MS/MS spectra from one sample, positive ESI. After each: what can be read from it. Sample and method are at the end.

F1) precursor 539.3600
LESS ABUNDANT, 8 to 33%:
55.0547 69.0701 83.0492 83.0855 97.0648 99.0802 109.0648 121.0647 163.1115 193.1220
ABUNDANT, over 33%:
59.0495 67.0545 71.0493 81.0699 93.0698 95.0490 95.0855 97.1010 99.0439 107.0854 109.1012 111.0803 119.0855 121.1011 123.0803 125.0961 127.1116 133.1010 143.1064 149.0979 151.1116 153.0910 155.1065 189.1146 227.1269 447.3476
Best ion formula, uncertain: C30H51O8+. This scan alone may not settle the call. Observed at 308 s.
Peak assignments: m/z 447.3476 C28H47O4+ loss of C2H4O4; m/z 227.1269 C12H19O4+; m/z 193.1220 C12H17O2+; m/z 163.1115 C11H15O+; m/z 155.1065 C9H15O2+; m/z 153.0910 C9H13O2+; m/z 151.1116 C10H15O+; m/z 143.1064 C8H15O2+; m/z 133.1010 C10H13+; m/z 127.1116 C8H15O+; m/z 121.1011 C9H13+; m/z 121.0647 C8H9O+; m/z 119.0855 C9H11+; m/z 111.0803 C7H11O+; m/z 109.1012 C8H13+; m/z 109.0648 C7H9O+; m/z 107.0854 C8H11+; m/z 99.0802 C6H11O+; m/z 99.0439 C5H7O2+; m/z 97.1010 C7H13+; m/z 97.0648 C6H9O+; m/z 95.0855 C7H11+; m/z 95.0490 C6H7O+; m/z 93.0698 C7H9+; m/z 83.0855 C6H11+; m/z 83.0492 C5H7O+; m/z 81.0699 C6H9+; m/z 71.0493 C4H7O+; m/z 69.0701 C5H9+; m/z 67.0545 C5H7+; m/z 59.0495 C3H7O+; m/z 55.0547 C4H7+

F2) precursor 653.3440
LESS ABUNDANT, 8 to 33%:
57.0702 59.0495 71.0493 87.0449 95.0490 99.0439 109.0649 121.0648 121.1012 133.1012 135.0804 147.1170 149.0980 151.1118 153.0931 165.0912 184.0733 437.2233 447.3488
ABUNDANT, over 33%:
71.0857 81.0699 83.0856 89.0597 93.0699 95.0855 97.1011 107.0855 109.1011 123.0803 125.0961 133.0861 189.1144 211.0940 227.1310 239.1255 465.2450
Ion C32H54NaO12+, likely [M+Na]+ of C32H54O12; structure open. This ion alone may not settle the call. Observed at 310 s.
Peak assignments: m/z 447.3488 C28H47O4+; m/z 211.0940 C9H16NaO4+; m/z 165.0912 C10H13O2+; m/z 151.1118 C10H15O+; m/z 147.1170 C11H15+; m/z 133.1012 C10H13+; m/z 133.0861 C6H13O3+; m/z 121.1012 C9H13+; m/z 121.0648 C8H9O+; m/z 109.1011 C8H13+; m/z 109.0649 C7H9O+; m/z 107.0855 C8H11+; m/z 99.0439 C5H7O2+; m/z 97.1011 C7H13+; m/z 95.0855 C7H11+; m/z 95.0490 C6H7O+; m/z 93.0699 C7H9+; m/z 89.0597 C4H9O2+; m/z 87.0449 C4H7O2+; m/z 83.0856 C6H11+; m/z 81.0699 C6H9+; m/z 71.0857 C5H11+; m/z 71.0493 C4H7O+; m/z 59.0495 C3H7O+; m/z 57.0702 C4H9+

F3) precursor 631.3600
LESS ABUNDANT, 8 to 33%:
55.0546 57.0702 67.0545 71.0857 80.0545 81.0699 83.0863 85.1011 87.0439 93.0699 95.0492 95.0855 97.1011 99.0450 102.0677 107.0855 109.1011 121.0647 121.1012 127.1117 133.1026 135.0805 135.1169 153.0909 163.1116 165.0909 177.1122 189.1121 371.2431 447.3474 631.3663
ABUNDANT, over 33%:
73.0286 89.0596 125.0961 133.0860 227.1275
Small ions: 135.1169 C10H15+, 121.1012 C9H13+, 109.1011 C8H13+, 107.0855 C8H11+, 99.0450 C5H7O2+, 97.1011 C7H13+, 95.0855 C7H11+, 93.0699 C7H9+, 89.0596 C4H9O2+, 87.0439 C4H7O2+, 85.1011 C6H13+, 83.0863 C6H11+, 81.0699 C6H9+, 73.0286 C3H5O2+, 71.0857 C5H11+, 67.0545 C5H7+, 57.0702 C4H9+, 55.0546 C4H7+. Observed at 311 s.

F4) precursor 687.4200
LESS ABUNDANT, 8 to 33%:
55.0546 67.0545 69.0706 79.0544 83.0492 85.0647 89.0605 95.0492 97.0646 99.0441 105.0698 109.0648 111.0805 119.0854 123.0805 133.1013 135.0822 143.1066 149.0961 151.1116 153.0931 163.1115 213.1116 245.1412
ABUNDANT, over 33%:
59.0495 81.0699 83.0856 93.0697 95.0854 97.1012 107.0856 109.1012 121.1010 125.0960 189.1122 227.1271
Small ions: 133.1013 C10H13+, 121.1010 C9H13+, 119.0854 C9H11+, 109.1012 C8H13+, 107.0856 C8H11+, 105.0698 C8H9+, 97.1012 C7H13+, 95.0854 C7H11+, 93.0697 C7H9+, 89.0605 C4H9O2+, 83.0856 C6H11+, 81.0699 C6H9+, 79.0544 C6H7+, 69.0706 C5H9+, 67.0545 C5H7+, 59.0495 C3H7O+, 55.0546 C4H7+. Observed at 309 s.

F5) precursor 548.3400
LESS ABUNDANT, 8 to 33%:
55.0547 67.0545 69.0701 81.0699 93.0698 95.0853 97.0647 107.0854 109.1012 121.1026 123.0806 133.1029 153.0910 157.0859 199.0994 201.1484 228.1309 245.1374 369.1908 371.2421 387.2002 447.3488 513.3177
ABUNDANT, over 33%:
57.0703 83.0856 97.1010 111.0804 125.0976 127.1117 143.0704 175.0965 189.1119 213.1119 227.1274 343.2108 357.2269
Best ion formula, uncertain: C27H50NO10+. Observed at 308 s.
Peak assignments: m/z 387.2002 C19H31O8+; m/z 371.2421 C20H35O6+; m/z 357.2269 C19H33O6+; m/z 343.2108 C18H31O6+; m/z 245.1374 C12H21O5+; m/z 227.1274 C12H19O4+; m/z 213.1119 C11H17O4+; m/z 201.1484 C11H21O3+; m/z 189.1119 C9H17O4+; m/z 175.0965 C8H15O4+; m/z 157.0859 C8H13O3+; m/z 153.0910 C9H13O2+; m/z 143.0704 C7H11O3+; m/z 127.1117 C8H15O+; m/z 111.0804 C7H11O+; m/z 109.1012 C8H13+; m/z 107.0854 C8H11+; m/z 97.1010 C7H13+; m/z 97.0647 C6H9O+; m/z 95.0853 C7H11+; m/z 93.0698 C7H9+; m/z 83.0856 C6H11+; m/z 81.0699 C6H9+; m/z 69.0701 C5H9+; m/z 67.0545 C5H7+; m/z 57.0703 C4H9+; m/z 55.0547 C4H7+

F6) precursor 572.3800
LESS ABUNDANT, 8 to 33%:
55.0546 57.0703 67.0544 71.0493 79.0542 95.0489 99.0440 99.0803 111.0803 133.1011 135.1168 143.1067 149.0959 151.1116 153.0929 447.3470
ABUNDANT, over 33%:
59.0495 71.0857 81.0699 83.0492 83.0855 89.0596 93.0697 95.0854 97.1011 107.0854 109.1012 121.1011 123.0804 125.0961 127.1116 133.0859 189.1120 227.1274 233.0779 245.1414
Small ions: 135.1168 C10H15+, 133.1011 C10H13+, 121.1011 C9H13+, 109.1012 C8H13+, 107.0854 C8H11+, 97.1011 C7H13+, 95.0854 C7H11+, 93.0697 C7H9+, 89.0596 C4H9O2+, 83.0855 C6H11+, 81.0699 C6H9+, 79.0542 C6H7+, 71.0857 C5H11+, 67.0544 C5H7+, 59.0495 C3H7O+, 57.0703 C4H9+, 55.0546 C4H7+. Formula candidates: C30H54NO9+ 0.24. Observed at 310 s.

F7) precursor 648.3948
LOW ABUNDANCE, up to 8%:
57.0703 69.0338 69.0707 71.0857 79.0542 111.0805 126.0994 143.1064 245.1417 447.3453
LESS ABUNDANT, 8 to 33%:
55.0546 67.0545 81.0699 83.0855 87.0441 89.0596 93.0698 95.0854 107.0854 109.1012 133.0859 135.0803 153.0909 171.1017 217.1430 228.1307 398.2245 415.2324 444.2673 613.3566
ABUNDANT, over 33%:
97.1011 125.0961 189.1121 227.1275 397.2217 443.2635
Ion C32H58NO12+, likely [M+NH4]+ of C32H54O12; structure open. This scan alone may not settle the call. Observed at 309 s.
Peak assignments: m/z 613.3566 C32H53O11+ loss of H2O + NH3; m/z 447.3453 C28H47O4+; m/z 443.2635 C23H39O8+; m/z 415.2324 C21H35O8+; m/z 397.2217 C21H33O7+; m/z 227.1275 C12H19O4+; m/z 217.1430 C11H21O4+; m/z 189.1121 C9H17O4+; m/z 171.1017 C9H15O3+; m/z 153.0909 C9H13O2+; m/z 143.1064 C8H15O2+; m/z 133.0859 C6H13O3+; m/z 111.0805 C7H11O+; m/z 109.1012 C8H13+; m/z 107.0854 C8H11+; m/z 97.1011 C7H13+; m/z 95.0854 C7H11+; m/z 93.0698 C7H9+; m/z 89.0596 C4H9O2+; m/z 87.0441 C4H7O2+; m/z 83.0855 C6H11+; m/z 81.0699 C6H9+; m/z 79.0542 C6H7+; m/z 71.0857 C5H11+; m/z 69.0707 C5H9+; m/z 69.0338 C4H5O+; m/z 67.0545 C5H7+; m/z 57.0703 C4H9+; m/z 55.0546 C4H7+

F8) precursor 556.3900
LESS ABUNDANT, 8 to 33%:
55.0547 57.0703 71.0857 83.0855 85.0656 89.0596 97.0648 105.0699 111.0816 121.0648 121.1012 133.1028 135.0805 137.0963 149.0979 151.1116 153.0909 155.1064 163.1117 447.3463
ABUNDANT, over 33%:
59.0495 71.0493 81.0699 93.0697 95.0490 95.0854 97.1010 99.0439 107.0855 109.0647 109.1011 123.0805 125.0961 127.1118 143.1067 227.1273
Small ions: 121.1012 C9H13+, 111.0816 C7H11O+, 109.1011 C8H13+, 107.0855 C8H11+, 105.0699 C8H9+, 97.1010 C7H13+, 95.0854 C7H11+, 93.0697 C7H9+, 89.0596 C4H9O2+, 85.0656 C5H9O+, 83.0855 C6H11+, 81.0699 C6H9+, 71.0857 C5H11+, 59.0495 C3H7O+, 57.0703 C4H9+, 55.0547 C4H7+. Observed at 308 s.

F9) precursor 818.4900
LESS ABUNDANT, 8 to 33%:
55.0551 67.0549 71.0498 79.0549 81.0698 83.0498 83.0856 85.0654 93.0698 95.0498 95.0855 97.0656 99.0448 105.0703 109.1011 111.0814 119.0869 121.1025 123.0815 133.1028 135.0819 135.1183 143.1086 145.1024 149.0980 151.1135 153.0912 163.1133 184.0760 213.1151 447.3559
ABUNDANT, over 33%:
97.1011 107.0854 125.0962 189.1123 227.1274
Small ions: 121.1025 C9H13+, 111.0814 C7H11O+, 109.1011 C8H13+, 107.0854 C8H11+, 105.0703 C8H9+, 97.1011 C7H13+, 95.0855 C7H11+, 93.0698 C7H9+, 83.0856 C6H11+, 81.0698 C6H9+, 79.0549 C6H7+, 67.0549 C5H7+, 55.0551 C4H7+. Observed at 308 s.

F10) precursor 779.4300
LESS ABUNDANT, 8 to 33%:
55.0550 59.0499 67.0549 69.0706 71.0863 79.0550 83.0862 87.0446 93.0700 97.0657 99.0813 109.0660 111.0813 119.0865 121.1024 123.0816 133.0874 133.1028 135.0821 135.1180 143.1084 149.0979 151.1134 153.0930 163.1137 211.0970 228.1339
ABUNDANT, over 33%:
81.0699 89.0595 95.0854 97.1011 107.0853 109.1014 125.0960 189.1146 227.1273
Small ions: 135.1180 C10H15+, 121.1024 C9H13+, 119.0865 C9H11+, 111.0813 C7H11O+, 109.1014 C8H13+, 109.0660 C7H9O+, 107.0853 C8H11+, 99.0813 C6H11O+, 97.1011 C7H13+, 97.0657 C6H9O+, 95.0854 C7H11+, 93.0700 C7H9+, 89.0595 C4H9O2+, 87.0446 C4H7O2+, 83.0862 C6H11+, 81.0699 C6H9+, 79.0550 C6H7+, 71.0863 C5H11+, 69.0706 C5H9+, 67.0549 C5H7+, 59.0499 C3H7O+, 55.0550 C4H7+. Observed at 311 s.

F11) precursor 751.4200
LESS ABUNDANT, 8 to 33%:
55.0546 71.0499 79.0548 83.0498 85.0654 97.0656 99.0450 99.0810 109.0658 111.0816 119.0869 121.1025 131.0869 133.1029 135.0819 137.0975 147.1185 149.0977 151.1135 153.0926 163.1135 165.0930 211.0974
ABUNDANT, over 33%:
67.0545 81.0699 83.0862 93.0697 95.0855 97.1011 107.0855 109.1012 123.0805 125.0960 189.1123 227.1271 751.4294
Small ions: 121.1025 C9H13+, 111.0816 C7H11O+, 109.1012 C8H13+, 109.0658 C7H9O+, 107.0855 C8H11+, 99.0450 C5H7O2+, 97.1011 C7H13+, 95.0855 C7H11+, 93.0697 C7H9+, 83.0862 C6H11+, 81.0699 C6H9+, 79.0548 C6H7+, 67.0545 C5H7+, 55.0546 C4H7+. Observed at 308 s.

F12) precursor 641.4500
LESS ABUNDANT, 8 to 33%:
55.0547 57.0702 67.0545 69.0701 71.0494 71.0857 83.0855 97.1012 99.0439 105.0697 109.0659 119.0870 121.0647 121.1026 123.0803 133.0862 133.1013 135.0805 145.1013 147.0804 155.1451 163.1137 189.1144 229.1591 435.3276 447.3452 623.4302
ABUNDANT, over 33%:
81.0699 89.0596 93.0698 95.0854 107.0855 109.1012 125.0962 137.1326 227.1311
Small ions: 145.1013 C11H13+, 137.1326 C10H17+, 133.1013 C10H13+, 121.1026 C9H13+, 109.1012 C8H13+, 109.0659 C7H9O+, 107.0855 C8H11+, 105.0697 C8H9+, 97.1012 C7H13+, 95.0854 C7H11+, 93.0698 C7H9+, 89.0596 C4H9O2+, 83.0855 C6H11+, 81.0699 C6H9+, 71.0857 C5H11+, 69.0701 C5H9+, 67.0545 C5H7+, 57.0702 C4H9+, 55.0547 C4H7+. Observed at 310 s.

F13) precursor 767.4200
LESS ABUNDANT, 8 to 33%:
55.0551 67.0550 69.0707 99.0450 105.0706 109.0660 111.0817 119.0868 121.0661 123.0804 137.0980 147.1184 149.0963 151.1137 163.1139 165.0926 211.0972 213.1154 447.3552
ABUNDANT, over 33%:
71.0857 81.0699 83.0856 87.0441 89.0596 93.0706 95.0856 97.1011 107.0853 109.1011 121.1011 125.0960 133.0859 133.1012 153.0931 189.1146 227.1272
Ion C38H64NaO14+, likely [M+Na]+ of C38H64O14; structure open. This ion alone may not settle the call. Observed at 309 s.
Peak assignments: m/z 211.0972 C11H15O4+; m/z 149.0963 C10H13O+; m/z 133.1012 C10H13+; m/z 133.0859 C6H13O3+; m/z 121.1011 C9H13+; m/z 121.0661 C8H9O+; m/z 119.0868 C9H11+; m/z 111.0817 C7H11O+; m/z 109.1011 C8H13+; m/z 109.0660 C7H9O+; m/z 107.0853 C8H11+; m/z 105.0706 C8H9+; m/z 99.0450 C5H7O2+; m/z 97.1011 C7H13+; m/z 95.0856 C7H11+; m/z 93.0706 C7H9+; m/z 89.0596 C4H9O2+; m/z 87.0441 C4H7O2+; m/z 83.0856 C6H11+; m/z 81.0699 C6H9+; m/z 71.0857 C5H11+; m/z 69.0707 C5H9+; m/z 67.0550 C5H7+; m/z 55.0551 C4H7+

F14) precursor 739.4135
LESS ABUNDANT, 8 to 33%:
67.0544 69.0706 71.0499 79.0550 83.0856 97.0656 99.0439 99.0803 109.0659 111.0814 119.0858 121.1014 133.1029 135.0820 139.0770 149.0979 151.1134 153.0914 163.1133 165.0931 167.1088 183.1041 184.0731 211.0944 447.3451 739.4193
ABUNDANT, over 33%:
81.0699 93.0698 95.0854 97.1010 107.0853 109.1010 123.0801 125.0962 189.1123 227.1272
Small ions: 121.1014 C9H13+, 119.0858 C9H11+, 111.0814 C7H11O+, 109.1010 C8H13+, 109.0659 C7H9O+, 107.0853 C8H11+, 97.1010 C7H13+, 97.0656 C6H9O+, 95.0854 C7H11+, 93.0698 C7H9+, 83.0856 C6H11+, 81.0699 C6H9+, 79.0550 C6H7+, 69.0706 C5H9+, 67.0544 C5H7+. Formula candidates: C35H63O16+ 0.08. Observed at 308 s.

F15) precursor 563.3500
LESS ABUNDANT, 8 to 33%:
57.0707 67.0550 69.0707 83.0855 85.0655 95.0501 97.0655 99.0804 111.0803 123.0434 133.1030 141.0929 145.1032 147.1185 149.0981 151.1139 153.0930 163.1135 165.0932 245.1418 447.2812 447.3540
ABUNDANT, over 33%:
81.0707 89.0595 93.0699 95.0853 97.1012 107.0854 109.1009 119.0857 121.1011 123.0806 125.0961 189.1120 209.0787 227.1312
Small ions: 121.1011 C9H13+, 119.0857 C9H11+, 109.1009 C8H13+, 107.0854 C8H11+, 97.1012 C7H13+, 95.0853 C7H11+, 95.0501 C6H7O+, 93.0699 C7H9+, 89.0595 C4H9O2+, 83.0855 C6H11+, 81.0707 C6H9+, 69.0707 C5H9+, 67.0550 C5H7+, 57.0707 C4H9+. Observed at 309 s.

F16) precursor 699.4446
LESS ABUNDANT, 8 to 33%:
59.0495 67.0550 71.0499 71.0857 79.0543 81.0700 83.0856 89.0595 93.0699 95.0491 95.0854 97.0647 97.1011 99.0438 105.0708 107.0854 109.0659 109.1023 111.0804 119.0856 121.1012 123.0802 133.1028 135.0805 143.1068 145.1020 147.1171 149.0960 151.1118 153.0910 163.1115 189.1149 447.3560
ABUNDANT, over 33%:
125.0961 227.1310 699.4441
Small ions: 147.1171 C11H15+, 145.1020 C11H13+, 121.1012 C9H13+, 119.0856 C9H11+, 109.1023 C8H13+, 109.0659 C7H9O+, 107.0854 C8H11+, 105.0708 C8H9+, 97.1011 C7H13+, 95.0854 C7H11+, 93.0699 C7H9+, 89.0595 C4H9O2+, 83.0856 C6H11+, 81.0700 C6H9+, 79.0543 C6H7+, 71.0857 C5H11+, 67.0550 C5H7+, 59.0495 C3H7O+. Observed at 310 s.

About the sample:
Source: Homo sapiens
Instrument: Q Exactive
Preparation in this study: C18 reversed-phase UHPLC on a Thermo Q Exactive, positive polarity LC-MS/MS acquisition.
Material: feces
Method: C18 RP-UHPLC, positive mode, Q Exactive
Data set: ONR HumanStudy
